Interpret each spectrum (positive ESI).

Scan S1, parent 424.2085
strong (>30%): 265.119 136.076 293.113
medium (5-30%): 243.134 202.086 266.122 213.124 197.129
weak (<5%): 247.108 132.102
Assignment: [M+H]+ of C20H29N3O7; a weak lead is Tyr-Leu-Glu, CC(C)CC(NC(=O)C(N)Cc1ccc(O)cc1)C(=O)NC(CCC(=O)O)C(=O)O or something close to it. Observed at 148 s.
Assigned peaks: 293.113 C14H17N2O5+ | 265.119 C13H17N2O4+ | 247.108 C13H15N2O3+ | 243.134 C11H19N2O4+ | 213.124 C10H17N2O3+ | 202.086 C12H12NO2+ | 197.129 C10H17N2O2+ | 132.102 C6H14NO2+

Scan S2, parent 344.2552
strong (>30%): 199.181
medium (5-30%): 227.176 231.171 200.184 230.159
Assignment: [M+H]+ of C17H33N3O4; a weak lead is Ile-Leu-Val, CCC(C)C(N)C(=O)NC(CC(C)C)C(=O)NC(C(=O)O)C(C)C or something close to it. Observed at 148 s.
Assigned peaks: 231.171 C11H23N2O3+ | 227.176 C12H23N2O2+ | 199.181 C11H23N2O+
Structure candidates for C17H33N3O4 [M+H]+, most likely first: Leu-Leu-Val, CC(C)CC(N)C(=O)NC(CC(C)C)C(=O)NC(C(=O)O)C(C)C 0.05 | Ile-Ile-Val, CCC(C)C(N)C(=O)NC(C(=O)NC(C(=O)O)C(C)C)C(C)CC 0.05 | Ile-Leu-Val, CCC(C)C(N)C(=O)NC(CC(C)C)C(=O)NC(C(=O)O)C(C)C 0.04 | Leu-Ile-Val, CCC(C)C(NC(=O)C(N)CC(C)C)C(=O)NC(C(=O)O)C(C)C 0.03 | something else 0.83

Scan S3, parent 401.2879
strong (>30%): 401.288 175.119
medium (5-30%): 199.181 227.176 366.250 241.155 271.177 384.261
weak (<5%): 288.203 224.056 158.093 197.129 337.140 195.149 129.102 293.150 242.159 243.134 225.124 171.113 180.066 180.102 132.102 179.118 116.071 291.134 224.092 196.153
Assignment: Likely isoleucylleucylarginine, CCC(C)C(N)C(=O)NC(CC(C)C)C(=O)NC(CCCN=C(N)N)C(=O)O or a close isomer (C18H36N6O4, [M+H]+). Likely class: Polypeptides. Observed at 148 s.
Assigned peaks: 401.288 C18H37N6O4+ (precursor) | 384.261 C18H34N5O4+ loss of NH3 | 366.250 C18H32N5O3+ loss of H2O + NH3 | 288.203 C12H26N5O3+ | 271.177 C12H23N4O3+ | 243.134 C11H19N2O4+ | 241.155 C12H21N2O3+ | 227.176 C12H23N2O2+ | 225.124 C11H17N2O3+ | 199.181 C11H23N2O+ | 197.129 C10H17N2O2+ | 195.149 C11H19N2O+ | 180.102 C10H14NO2+ | 180.066 C9H10NO3+ | 179.118 C10H15N2O+ | 175.119 C6H15N4O2+ | 171.113 C8H15N2O2+ | 158.093 C6H12N3O2+ | 132.102 C6H14NO2+ | 116.071 C5H10NO2+

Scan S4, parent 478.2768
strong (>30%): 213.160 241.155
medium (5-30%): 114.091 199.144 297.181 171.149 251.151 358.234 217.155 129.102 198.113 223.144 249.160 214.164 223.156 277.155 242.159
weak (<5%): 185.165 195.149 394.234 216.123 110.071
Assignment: Ion formula probably C21H40N3O9+. Observed at 149 s.
Assigned peaks: 394.234 C20H32N3O5+ loss of CH8O4 | 358.234 C17H32N3O5+ | 297.181 C15H25N2O4+ | 249.160 C14H21N2O2+ | 241.155 C12H21N2O3+ | 223.144 C12H19N2O2+ | 217.155 C10H21N2O3+ | 216.123 C10H18NO4+ | 213.160 C11H21N2O2+ | 199.144 C10H19N2O2+ | 198.113 C10H16NO3+ | 195.149 C11H19N2O+ | 185.165 C10H21N2O+ | 171.149 C9H19N2O+ | 114.091 C6H12NO+ | 110.071 C5H8N3+

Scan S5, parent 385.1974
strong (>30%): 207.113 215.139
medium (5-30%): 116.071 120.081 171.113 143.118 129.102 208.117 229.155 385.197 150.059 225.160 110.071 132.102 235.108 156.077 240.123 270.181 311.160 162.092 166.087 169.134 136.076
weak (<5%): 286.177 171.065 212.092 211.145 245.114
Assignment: Ion formula probably C18H29N2O7+. Observed at 149 s.
Assigned peaks: 385.197 C18H29N2O7+ (precursor) | 311.160 C15H23N2O5+ loss of C3H6O2 | 245.114 C10H17N2O5+ | 240.123 C12H18NO4+ | 235.108 C12H15N2O3+ | 229.155 C11H21N2O3+ | 225.160 C12H21N2O2+ | 215.139 C10H19N2O3+ | 212.092 C10H14NO4+ | 211.145 C11H19N2O2+ | 207.113 C11H15N2O2+ | 171.113 C8H15N2O2+ | 171.065 C8H11O4+ | 169.134 C9H17N2O+ | 166.087 C9H12NO2+ | 162.092 C10H12NO+ | 143.118 C7H15N2O+ | 132.102 C6H14NO2+ | 116.071 C5H10NO2+

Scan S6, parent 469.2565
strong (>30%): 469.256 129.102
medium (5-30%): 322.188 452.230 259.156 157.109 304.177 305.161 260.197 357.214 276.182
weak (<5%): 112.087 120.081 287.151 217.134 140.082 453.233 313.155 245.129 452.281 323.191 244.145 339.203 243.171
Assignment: [M+H]+ of C24H32N6O4; a weak lead is Arg-Phe-Phe, NC(N)=NCCCC(N)C(=O)NC(Cc1ccccc1)C(=O)NC(Cc1ccccc1)C(=O)O or something close to it. Likely class: Polypeptides. Observed at 152 s.
Assigned peaks: 469.256 C24H33N6O4+ (precursor) | 452.230 C24H30N5O4+ loss of NH3 | 339.203 C16H27N4O4+ | 322.188 C15H24N5O3+ | 313.155 C18H21N2O3+ | 305.161 C15H21N4O3+ | 304.177 C15H22N5O2+ | 287.151 C15H19N4O2+ | 276.182 C14H22N5O+ | 260.197 C12H26N3O3+ | 259.156 C14H19N4O+ | 245.129 C14H17N2O2+ | 244.145 C14H18N3O+ | 243.171 C12H23N2O3+ | 217.134 C13H17N2O+ | 157.109 C6H13N4O+ | 140.082 C6H10N3O+ | 112.087 C5H10N3+
Structure candidates for C24H32N6O4 [M+H]+, most likely first: Arg-Phe-Phe, NC(N)=NCCCC(N)C(=O)NC(Cc1ccccc1)C(=O)NC(Cc1ccccc1)C(=O)O 0.39 | Phe-Arg-Phe, NC(N)=NCCCC(NC(=O)C(N)Cc1ccccc1)C(=O)NC(Cc1ccccc1)C(=O)O 0.05 | something else 0.56

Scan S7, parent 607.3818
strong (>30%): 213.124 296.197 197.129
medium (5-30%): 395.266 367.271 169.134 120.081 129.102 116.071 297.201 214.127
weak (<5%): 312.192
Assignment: [M+H]+ of C30H50N6O7; a weak lead is CC(C)C(NC(=O)C1CCCN1)C(=O)NC(C(=O)NC(C(=O)N1CCCC1C(=O)N1CCCC1C(=O)O)C(C)C)C(C)C or something close to it. Likely class: Polypeptides. Observed at 152 s.
Assigned peaks: 395.266 C20H35N4O4+ | 367.271 C19H35N4O3+ | 312.192 C15H26N3O4+ | 296.197 C15H26N3O3+ | 213.124 C10H17N2O3+ | 197.129 C10H17N2O2+ | 169.134 C9H17N2O+ | 116.071 C5H10NO2+
Structure candidates for C30H50N6O7 [M+H]+, most likely first: CC(C)C(NC(=O)C1CCCN1)C(=O)NC(C(=O)NC(C(=O)N1CCCC1C(=O)N1CCCC1C(=O)O)C(C)C)C(C)C 0.64 | CC(C)C(N)C(=O)N1CCCC1C(=O)NC(C(=O)NC(C(=O)N1CCCC1C(=O)N1CCCC1C(=O)O)C(C)C)C(C)C (in silico) 0.04 | something else 0.32

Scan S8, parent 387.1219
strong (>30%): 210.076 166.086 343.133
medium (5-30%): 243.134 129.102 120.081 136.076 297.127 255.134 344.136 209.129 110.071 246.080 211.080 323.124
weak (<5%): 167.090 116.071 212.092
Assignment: Ion C16H23N2O7S+, likely [M+H]+ of C16H22N2O7S; structure open. Observed at 154 s.
Assigned peaks: 343.133 C15H23N2O5S+ loss of CO2 | 323.124 C15H19N2O6+ loss of CH4OS | 297.127 C14H21N2O3S+ loss of C2H2O4 | 255.134 C12H19N2O4+ | 246.080 C10H16NO4S+ | 243.134 C11H19N2O4+ | 212.092 C10H14NO4+ | 210.076 C10H12NO4+ | 209.129 C11H17N2O2+ | 166.086 C9H12NO2+ | 116.071 C5H10NO2+

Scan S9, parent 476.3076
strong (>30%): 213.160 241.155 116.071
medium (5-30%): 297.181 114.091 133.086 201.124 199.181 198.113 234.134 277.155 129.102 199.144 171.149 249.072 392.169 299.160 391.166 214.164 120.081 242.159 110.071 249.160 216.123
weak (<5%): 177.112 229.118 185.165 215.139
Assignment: Composition C20H46NO11+; not identified further. This scan alone may not settle the call. Some main peaks are unassigned, so the spectrum may be mixed. Observed at 157 s.

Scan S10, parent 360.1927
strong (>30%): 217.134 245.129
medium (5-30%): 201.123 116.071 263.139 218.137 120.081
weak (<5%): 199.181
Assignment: Likely Pro-Phe-Pro, O=C(NC(Cc1ccccc1)C(=O)N1CCCC1C(=O)O)C1CCCN1 or a close isomer (C19H25N3O4, [M+H]+). Likely class: Polypeptides. Observed at 157 s.
Assigned peaks: 263.139 C14H19N2O3+ loss of C5H7NO | 245.129 C14H17N2O2+ | 217.134 C13H17N2O+ | 201.123 C9H17N2O3+ | 116.071 C5H10NO2+
Structure candidates for C19H25N3O4 [M+H]+, most likely first: Pro-Phe-Pro, O=C(NC(Cc1ccccc1)C(=O)N1CCCC1C(=O)O)C1CCCN1 0.74 | Phe-Pro-Pro, NC(Cc1ccccc1)C(=O)N1CCCC1C(=O)N1CCCC1C(=O)O 0.08 | something else 0.18

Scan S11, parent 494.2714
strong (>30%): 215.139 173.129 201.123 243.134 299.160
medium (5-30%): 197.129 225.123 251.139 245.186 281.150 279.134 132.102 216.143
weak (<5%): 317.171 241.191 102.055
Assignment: Ion C21H40N3O10+, likely [M+H]+ of C21H39N3O10; structure open. Observed at 157 s.
Assigned peaks: 317.171 C14H25N2O6+ | 299.160 C14H23N2O5+ | 251.139 C13H19N2O3+ | 245.186 C12H25N2O3+ | 243.134 C11H19N2O4+ | 241.191 C13H25N2O2+ | 225.123 C11H17N2O3+ | 215.139 C10H19N2O3+ | 201.123 C9H17N2O3+ | 197.129 C10H17N2O2+ | 173.129 C8H17N2O2+ | 132.102 C6H14NO2+ | 102.055 C4H8NO2+

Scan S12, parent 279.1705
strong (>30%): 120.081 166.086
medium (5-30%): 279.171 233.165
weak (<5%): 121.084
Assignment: [M+H]+ of C15H22N2O3; a weak lead is 2-[[(2S)-2-amino-3-phenylpropanoyl]amino]hexanoic acid, CCCCC(NC(=O)C(N)Cc1ccccc1)C(=O)O or something close to it. Likely class: Carboxylic acids and derivatives. Observed at 157 s.
Assigned peaks: 279.171 C15H23N2O3+ (precursor) | 233.165 C14H21N2O+ loss of CH2O2 | 166.086 C9H12NO2+

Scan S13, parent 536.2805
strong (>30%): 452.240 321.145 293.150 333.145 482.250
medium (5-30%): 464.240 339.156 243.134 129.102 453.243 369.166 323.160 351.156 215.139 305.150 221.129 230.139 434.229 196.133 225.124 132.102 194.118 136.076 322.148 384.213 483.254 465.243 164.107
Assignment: Ion formula probably C23H42N3O11+. This scan alone may not settle the call. Observed at 158 s.
Assigned peaks: 482.250 C23H36N3O8+ loss of 3 H2O | 464.240 C23H34N3O7+ loss of H8O4 | 452.240 C22H34N3O7+ loss of CH8O4 | 434.229 C22H32N3O6+ | 384.213 C18H30N3O6+ | 293.150 C15H21N2O4+ | 243.134 C11H19N2O4+ | 230.139 C11H20NO4+ | 225.124 C11H17N2O3+ | 221.129 C12H17N2O2+ | 215.139 C10H19N2O3+ | 196.133 C11H18NO2+ | 194.118 C11H16NO2+ | 164.107 C10H14NO+ | 132.102 C6H14NO2+

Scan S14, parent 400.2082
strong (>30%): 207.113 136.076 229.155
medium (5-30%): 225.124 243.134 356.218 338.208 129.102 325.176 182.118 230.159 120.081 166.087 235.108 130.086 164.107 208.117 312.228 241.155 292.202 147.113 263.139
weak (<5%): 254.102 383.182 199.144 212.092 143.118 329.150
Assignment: Ion C18H30N3O7+, likely [M+H]+ of C18H29N3O7; structure open. This scan alone may not settle the call. Observed at 158 s.
Assigned peaks: 383.182 C18H27N2O7+ loss of NH3 | 356.218 C17H30N3O5+ loss of CO2 | 338.208 C17H28N3O4+ loss of CH2O3 | 329.150 C18H21N2O4+ loss of H9NO3 | 325.176 C16H25N2O5+ loss of C2H5NO2 | 312.228 C16H30N3O3+ loss of C2O4 | 292.202 C16H26N3O2+ | 263.139 C14H19N2O3+ | 254.102 C12H16NO5+ | 243.134 C11H19N2O4+ | 241.155 C12H21N2O3+ | 235.108 C12H15N2O3+ | 229.155 C11H21N2O3+ | 225.124 C11H17N2O3+ | 212.092 C10H14NO4+ | 207.113 C11H15N2O2+ | 199.144 C10H19N2O2+ | 182.118 C10H16NO2+ | 166.087 C9H12NO2+ | 164.107 C10H14NO+ | 147.113 C6H15N2O2+ | 143.118 C7H15N2O+ | 130.086 C6H12NO2+

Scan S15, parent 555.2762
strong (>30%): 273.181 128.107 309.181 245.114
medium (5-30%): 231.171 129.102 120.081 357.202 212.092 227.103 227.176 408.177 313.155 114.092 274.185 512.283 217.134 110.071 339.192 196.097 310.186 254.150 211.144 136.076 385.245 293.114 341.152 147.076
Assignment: Neutral losses: C12H20O10 to 231.171. Fragments with one fitting formula: 147.076 C5H11N2O3+, 128.107 C7H14NO+, 114.092 C6H12NO+, 110.071 C5H8N3+. Formula: undetermined. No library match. Observed at 158 s.

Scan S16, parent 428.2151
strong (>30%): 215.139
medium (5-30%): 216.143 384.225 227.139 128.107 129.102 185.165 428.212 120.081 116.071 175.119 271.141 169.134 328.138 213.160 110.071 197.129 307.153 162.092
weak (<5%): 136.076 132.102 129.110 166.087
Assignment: Neutral losses: CO2 to 384.225. Fragments with one fitting formula: 169.134 C9H17N2O+, 128.107 C7H14NO+, 116.071 C5H10NO2+, 110.071 C5H8N3+. Formula: undetermined. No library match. Observed at 158 s.

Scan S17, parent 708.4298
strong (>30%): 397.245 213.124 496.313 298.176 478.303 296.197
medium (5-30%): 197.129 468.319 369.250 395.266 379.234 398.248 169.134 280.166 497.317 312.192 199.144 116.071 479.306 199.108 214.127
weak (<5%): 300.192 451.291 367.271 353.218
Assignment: Likely CC(C)C(NC(=O)C(NC(=O)C1CCCN1C(=O)C(N)C(C)O)C(C)C)C(=O)NC(C(=O)N1CCCC1C(=O)N1CCCC1C(=O)O)C(C)C or a close isomer (C34H57N7O9, [M+H]+). Likely class: Polypeptides. Observed at 159 s.
Assigned peaks: 496.313 C24H42N5O6+ | 312.192 C15H26N3O4+ | 300.192 C14H26N3O4+ | 298.176 C14H24N3O4+ | 296.197 C15H26N3O3+ | 280.166 C14H22N3O3+ | 213.124 C10H17N2O3+ | 199.144 C10H19N2O2+ | 199.108 C9H15N2O3+ | 197.129 C10H17N2O2+ | 169.134 C9H17N2O+ | 116.071 C5H10NO2+
Structure candidates for C34H57N7O9 [M+H]+, most likely first: CC(C)C(NC(=O)C(NC(=O)C1CCCN1C(=O)C(N)C(C)O)C(C)C)C(=O)NC(C(=O)N1CCCC1C(=O)N1CCCC1C(=O)O)C(C)C 0.80 | something else 0.20

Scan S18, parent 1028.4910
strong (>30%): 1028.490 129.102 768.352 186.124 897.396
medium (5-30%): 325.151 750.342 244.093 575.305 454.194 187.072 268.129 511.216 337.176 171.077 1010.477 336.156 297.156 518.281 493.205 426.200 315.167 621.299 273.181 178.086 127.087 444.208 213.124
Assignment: Fragments with one fitting formula: 171.077 C7H11N2O3+, 127.087 C6H11N2O+. Formula: undetermined. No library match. Observed at 159 s.

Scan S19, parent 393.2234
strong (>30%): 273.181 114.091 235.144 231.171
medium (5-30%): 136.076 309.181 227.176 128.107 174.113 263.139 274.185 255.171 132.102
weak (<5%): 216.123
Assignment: Ion formula probably C17H33N2O8+. This scan alone may not settle the call. Observed at 159 s.
Assigned peaks: 309.181 C16H25N2O4+ loss of CH8O4 | 273.181 C13H25N2O4+ | 263.139 C14H19N2O3+ | 255.171 C13H23N2O3+ | 231.171 C11H23N2O3+ | 227.176 C12H23N2O2+ | 216.123 C10H18NO4+ | 174.113 C8H16NO3+ | 132.102 C6H14NO2+ | 128.107 C7H14NO+ | 114.091 C6H12NO+

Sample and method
Mass spectrometer: Q Exactive
Study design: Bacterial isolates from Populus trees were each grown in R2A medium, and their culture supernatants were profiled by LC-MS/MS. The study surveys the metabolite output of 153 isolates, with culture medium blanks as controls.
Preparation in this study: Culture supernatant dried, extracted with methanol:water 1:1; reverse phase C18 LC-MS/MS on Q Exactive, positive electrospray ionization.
Extract: methanol-water (1:1)
Method: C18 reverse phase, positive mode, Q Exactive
Run type: medium control
Study: Populus trees 153 microbial isolates
Keywords: Populus tree, Plant-microbiome
